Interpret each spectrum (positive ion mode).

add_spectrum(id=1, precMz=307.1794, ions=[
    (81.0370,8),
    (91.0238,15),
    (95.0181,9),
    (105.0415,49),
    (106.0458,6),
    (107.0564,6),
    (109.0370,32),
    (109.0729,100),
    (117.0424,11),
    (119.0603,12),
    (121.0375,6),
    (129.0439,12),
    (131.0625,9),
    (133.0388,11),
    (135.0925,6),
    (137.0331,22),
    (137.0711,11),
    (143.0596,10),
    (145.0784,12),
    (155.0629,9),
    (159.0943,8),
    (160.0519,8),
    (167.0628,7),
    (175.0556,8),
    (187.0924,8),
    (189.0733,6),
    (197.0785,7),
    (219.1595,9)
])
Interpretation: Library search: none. Formula: undetermined. Fragments with one fitting formula: 137.0711 C7H9N2O+, 119.0603 C7H7N2+. Eluted at 0.4 min.

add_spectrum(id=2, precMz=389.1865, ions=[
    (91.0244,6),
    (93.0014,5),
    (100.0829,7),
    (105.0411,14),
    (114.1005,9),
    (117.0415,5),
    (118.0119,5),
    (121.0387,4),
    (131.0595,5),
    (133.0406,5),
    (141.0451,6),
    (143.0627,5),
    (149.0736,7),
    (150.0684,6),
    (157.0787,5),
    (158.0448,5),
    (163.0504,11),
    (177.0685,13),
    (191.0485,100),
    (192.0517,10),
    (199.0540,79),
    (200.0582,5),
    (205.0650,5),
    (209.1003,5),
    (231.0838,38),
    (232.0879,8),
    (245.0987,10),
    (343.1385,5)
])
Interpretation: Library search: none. Formula: undetermined. Fragments with one fitting formula: 158.0448 C6H8NO4+, 141.0451 C9H5N2+. Eluted at 0.7 min.

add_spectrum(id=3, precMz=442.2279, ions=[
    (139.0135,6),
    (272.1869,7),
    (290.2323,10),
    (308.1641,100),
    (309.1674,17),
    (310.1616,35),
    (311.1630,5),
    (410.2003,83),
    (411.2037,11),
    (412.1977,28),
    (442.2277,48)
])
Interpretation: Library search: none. Formula: undetermined. Neutral losses: CH4O to 410.2003. Fragments with one fitting formula: 139.0135 C5H3N2O3+. Eluted at 0.8 min.

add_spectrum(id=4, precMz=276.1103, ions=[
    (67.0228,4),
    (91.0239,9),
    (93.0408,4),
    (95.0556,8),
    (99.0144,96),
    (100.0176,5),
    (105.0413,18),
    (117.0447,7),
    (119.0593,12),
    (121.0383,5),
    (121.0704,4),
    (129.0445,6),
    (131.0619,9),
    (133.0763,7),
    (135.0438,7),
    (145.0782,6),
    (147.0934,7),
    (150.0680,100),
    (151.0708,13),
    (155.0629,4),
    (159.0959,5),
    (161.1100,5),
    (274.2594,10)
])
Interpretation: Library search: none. Formula: undetermined. Fragments with one fitting formula: 133.0763 C8H9N2+, 129.0445 C8H5N2+, 117.0447 C7H5N2+. Eluted at 1.3 min.

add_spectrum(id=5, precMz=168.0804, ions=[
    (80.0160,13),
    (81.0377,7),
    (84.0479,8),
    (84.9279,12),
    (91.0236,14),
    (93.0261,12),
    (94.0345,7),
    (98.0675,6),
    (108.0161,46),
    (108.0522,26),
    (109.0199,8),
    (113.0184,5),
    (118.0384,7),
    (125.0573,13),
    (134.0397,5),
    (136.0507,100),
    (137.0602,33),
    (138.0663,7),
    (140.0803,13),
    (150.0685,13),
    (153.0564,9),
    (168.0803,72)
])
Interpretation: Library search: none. Formula: undetermined. Neutral losses: H2O to 150.0685. Fragments with one fitting formula: 137.0602 C8H9O2+. Eluted at 1.7 min.

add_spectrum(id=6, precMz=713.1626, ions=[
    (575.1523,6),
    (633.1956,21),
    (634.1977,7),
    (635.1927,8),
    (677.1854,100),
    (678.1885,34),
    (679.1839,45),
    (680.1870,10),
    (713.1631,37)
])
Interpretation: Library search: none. Formula: undetermined. Neutral losses: HCl to 677.1854, HPO3 to 633.1956. Eluted at 1.8 min.

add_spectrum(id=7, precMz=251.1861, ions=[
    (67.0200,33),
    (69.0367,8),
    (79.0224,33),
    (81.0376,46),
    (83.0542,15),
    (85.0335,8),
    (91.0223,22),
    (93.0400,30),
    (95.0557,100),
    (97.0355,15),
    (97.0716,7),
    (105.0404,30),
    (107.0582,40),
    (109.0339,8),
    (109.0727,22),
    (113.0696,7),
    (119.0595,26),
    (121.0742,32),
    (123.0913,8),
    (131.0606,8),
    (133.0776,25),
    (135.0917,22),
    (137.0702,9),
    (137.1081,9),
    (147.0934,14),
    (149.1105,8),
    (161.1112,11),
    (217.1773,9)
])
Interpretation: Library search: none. Formula: undetermined. Fragments with one fitting formula: 135.0917 C8H11N2+, 123.0913 C7H11N2+. Eluted at 1.9 min.

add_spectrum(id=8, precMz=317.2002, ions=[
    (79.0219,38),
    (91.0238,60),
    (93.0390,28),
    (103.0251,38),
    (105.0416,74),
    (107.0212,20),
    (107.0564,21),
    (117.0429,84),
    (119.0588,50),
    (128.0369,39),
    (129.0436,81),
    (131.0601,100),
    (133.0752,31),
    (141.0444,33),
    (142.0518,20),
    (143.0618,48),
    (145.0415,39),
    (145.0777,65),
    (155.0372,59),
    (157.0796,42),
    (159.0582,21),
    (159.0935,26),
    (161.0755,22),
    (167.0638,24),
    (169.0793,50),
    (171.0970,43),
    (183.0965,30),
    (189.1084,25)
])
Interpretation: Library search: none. Formula: undetermined. Fragments with one fitting formula: 141.0444 C9H5N2+, 131.0601 C8H7N2+. Eluted at 2.4 min.

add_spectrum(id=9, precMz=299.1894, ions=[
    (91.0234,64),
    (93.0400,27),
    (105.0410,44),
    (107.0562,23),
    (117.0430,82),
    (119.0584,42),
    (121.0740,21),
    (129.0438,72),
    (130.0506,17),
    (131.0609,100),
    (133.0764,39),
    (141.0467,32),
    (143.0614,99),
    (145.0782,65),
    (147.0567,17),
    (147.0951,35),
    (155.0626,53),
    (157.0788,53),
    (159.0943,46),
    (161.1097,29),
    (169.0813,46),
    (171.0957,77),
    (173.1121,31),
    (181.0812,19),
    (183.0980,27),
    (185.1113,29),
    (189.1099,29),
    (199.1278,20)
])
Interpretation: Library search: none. Formula: undetermined. Eluted at 2.4 min.

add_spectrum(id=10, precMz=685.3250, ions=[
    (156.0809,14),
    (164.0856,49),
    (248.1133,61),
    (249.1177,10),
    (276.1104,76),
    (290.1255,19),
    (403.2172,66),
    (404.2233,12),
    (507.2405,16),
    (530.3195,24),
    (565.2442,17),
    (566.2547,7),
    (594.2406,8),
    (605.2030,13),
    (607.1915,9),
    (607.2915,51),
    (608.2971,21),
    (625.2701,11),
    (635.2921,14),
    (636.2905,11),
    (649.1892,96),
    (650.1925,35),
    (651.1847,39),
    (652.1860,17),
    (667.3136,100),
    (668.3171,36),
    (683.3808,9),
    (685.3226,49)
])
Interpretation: Ion formula probably C38H45N4O8+. Confidence 0.59. Eluted at 2.9 min.
Peak formulas, by exact mass: m/z 156.0809 C11H10N+; m/z 248.1133 C10H18NO6+; m/z 276.1104 C14H16N2O4+•; m/z 290.1255 C15H18N2O4+•; m/z 565.2442 C33H33N4O5+; m/z 566.2547 C35H36NO6+; m/z 607.2915 C36H39N4O5+ (loss of C2H6O3); m/z 667.3136 C38H43N4O7+ (loss of H2O); m/z 685.3226 precursor

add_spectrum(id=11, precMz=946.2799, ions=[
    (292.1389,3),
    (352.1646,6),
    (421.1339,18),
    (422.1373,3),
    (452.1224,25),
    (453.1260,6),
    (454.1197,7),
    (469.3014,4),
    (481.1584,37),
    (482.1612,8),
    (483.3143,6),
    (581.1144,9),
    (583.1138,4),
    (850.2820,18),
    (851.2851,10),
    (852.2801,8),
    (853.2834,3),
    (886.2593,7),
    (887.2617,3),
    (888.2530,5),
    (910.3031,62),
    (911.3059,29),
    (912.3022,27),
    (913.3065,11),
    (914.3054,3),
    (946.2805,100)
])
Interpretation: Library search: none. Formula: undetermined. Neutral losses: HCl to 910.3031, C2H4O2 to 886.2593. Eluted at 3.1 min.

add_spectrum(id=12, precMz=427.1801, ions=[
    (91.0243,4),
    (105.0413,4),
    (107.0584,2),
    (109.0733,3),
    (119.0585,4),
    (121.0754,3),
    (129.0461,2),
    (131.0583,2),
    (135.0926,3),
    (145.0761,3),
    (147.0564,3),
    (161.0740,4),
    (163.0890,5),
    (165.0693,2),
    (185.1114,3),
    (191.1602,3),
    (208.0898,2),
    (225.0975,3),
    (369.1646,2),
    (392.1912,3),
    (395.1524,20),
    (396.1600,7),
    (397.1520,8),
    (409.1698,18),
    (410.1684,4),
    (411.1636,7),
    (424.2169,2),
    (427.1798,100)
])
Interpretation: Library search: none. Formula: undetermined. Neutral losses: H2O to 409.1698, CH4O to 395.1524. Fragments with one fitting formula: 145.0761 C9H9N2+, 121.0754 C7H9N2+. Eluted at 3.1 min.

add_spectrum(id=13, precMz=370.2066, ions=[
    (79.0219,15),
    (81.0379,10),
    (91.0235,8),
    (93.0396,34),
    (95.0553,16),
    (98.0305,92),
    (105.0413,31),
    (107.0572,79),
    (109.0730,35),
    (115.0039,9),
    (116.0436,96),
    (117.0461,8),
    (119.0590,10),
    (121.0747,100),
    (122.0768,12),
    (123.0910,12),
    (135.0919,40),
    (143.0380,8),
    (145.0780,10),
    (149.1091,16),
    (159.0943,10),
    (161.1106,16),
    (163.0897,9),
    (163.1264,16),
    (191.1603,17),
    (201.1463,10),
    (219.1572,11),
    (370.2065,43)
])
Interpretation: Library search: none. Formula: undetermined. Fragments with one fitting formula: 135.0919 C8H11N2+. Eluted at 3.2 min.

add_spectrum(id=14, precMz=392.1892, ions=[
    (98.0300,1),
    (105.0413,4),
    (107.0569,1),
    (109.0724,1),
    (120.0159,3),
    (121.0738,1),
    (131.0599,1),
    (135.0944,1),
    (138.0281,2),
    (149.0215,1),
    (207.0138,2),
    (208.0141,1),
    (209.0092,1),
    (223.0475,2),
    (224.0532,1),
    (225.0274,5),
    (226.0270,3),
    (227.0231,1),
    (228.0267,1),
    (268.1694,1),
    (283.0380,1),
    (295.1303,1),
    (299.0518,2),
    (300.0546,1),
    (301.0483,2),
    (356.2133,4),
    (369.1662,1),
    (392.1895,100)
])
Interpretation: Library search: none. Formula: undetermined. Fragments with one fitting formula: 131.0599 C8H7N2+. Eluted at 3.2 min.

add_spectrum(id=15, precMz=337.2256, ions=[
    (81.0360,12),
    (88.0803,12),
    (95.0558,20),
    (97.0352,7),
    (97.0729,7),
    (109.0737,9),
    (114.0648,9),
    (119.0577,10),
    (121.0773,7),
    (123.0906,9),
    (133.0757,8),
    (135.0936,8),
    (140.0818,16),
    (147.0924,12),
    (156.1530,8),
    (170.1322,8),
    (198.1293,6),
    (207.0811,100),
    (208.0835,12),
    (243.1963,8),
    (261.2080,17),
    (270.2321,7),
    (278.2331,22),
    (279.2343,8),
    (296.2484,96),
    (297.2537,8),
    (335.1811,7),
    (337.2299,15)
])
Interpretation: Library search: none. Formula: undetermined. Fragments with one fitting formula: 133.0757 C8H9N2+. Eluted at 3.3 min.

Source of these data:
Organism or sample type: Moorena bouillonii
MS platform: impact HD
Material: cyanobacterial biomass
Shrimp association: shrimp
Setting: Saipan
Extract: dichloromethane-methanol (2:1)
Latitude and longitude as deposited: 15.16 N, 145.76 E
Data set: Moorena bouillonii extracts
Repository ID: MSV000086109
